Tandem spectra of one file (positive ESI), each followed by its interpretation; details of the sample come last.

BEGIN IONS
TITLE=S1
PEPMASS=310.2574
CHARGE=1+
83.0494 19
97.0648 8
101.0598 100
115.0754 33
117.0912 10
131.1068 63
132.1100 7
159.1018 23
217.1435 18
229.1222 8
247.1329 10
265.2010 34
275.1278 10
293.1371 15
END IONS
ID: Formula: undetermined. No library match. tR 5.7 min.

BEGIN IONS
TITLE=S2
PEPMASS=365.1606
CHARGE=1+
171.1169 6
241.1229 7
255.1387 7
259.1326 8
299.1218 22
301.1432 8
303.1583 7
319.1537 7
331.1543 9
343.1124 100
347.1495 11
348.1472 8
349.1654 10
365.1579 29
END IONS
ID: By mass alone: 171.1169 C13H15+. Formula: undetermined. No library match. tR 5.7 min.

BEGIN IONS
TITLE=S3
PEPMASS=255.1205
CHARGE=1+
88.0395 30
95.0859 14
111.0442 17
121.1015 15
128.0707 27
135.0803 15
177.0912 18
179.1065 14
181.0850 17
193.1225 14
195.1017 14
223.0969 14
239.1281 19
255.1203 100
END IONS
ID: By mass alone: 95.0859 C7H11+, 88.0395 C3H6NO2+. Formula: undetermined. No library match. tR 5.7 min.

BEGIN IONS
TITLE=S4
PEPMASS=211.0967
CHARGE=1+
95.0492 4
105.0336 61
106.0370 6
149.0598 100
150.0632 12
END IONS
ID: Formula: undetermined. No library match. tR 5.7 min.

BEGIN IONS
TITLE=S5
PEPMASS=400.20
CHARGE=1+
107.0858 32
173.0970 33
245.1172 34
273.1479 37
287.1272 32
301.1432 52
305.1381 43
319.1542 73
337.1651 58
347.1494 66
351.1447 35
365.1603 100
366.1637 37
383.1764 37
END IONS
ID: By mass alone: 107.0858 C8H11+. Formula: undetermined. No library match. tR 5.7 min.

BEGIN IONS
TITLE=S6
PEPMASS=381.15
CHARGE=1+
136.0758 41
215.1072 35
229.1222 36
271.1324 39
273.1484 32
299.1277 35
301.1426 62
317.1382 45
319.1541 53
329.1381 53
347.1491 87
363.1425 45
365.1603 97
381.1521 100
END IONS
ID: Formula: undetermined. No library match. tR 5.7 min.

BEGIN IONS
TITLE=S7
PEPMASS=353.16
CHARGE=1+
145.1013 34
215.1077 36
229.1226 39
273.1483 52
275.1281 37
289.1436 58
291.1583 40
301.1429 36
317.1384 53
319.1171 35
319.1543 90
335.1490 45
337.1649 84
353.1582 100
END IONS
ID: Probably not a sample metabolite as such: calcium adduct ion, CaC12H29N2O7+. Estimated probability 0.67. tR 5.7 min.

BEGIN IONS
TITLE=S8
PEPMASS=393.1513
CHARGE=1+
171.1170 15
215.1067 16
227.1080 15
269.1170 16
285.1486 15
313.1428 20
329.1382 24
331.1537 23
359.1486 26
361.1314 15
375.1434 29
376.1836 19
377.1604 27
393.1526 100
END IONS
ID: Likely metal adduct ion. Estimated probability 0.66. tR 5.7 min.

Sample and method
Source given for the study: environmental samples
MS platform: Q Exactive
Preparation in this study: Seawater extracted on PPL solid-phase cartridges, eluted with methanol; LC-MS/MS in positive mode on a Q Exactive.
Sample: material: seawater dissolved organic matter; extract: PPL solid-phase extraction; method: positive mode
Project: Marine DOM Hawaii K-Bay Survey
